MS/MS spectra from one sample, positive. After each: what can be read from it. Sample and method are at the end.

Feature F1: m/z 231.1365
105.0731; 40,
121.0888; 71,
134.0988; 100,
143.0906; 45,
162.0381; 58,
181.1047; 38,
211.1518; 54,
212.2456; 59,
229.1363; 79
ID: Best ion formula, uncertain: C13H20NaO2+. Another ion of the same compound would help confirm this. Much of the strong signal is not assigned to this ion. Retention 366 s.

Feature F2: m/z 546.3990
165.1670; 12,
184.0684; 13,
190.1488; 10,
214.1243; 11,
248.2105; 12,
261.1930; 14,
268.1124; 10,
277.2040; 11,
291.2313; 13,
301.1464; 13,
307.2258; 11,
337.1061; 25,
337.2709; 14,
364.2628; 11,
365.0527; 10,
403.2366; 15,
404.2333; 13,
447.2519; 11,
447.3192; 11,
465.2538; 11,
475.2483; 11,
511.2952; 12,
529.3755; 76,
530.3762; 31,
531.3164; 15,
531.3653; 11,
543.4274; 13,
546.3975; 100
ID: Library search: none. Formula: undetermined. Neutral losses: NH3 to 529.3755. Retention 482 s.

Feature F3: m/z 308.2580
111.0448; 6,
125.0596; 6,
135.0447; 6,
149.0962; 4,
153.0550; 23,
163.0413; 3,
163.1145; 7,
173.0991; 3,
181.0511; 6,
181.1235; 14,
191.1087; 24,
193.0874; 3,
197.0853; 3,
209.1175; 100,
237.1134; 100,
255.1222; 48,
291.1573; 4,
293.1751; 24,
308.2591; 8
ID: Best ion formula, uncertain: C19H34NO2+. Another ion of the same compound would help confirm this. Much of the strong signal is not assigned to this ion. Retention 378 s.

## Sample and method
Organism: Tunicata
Mass spectrometer: Bruker Maxis qTOF
Preparation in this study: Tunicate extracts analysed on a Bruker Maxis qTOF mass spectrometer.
Material: tunicate extract
Setting: South Africa marine collection
Method: Bruker Maxis qTOF
Project: South African Tunicate Collection
MassIVE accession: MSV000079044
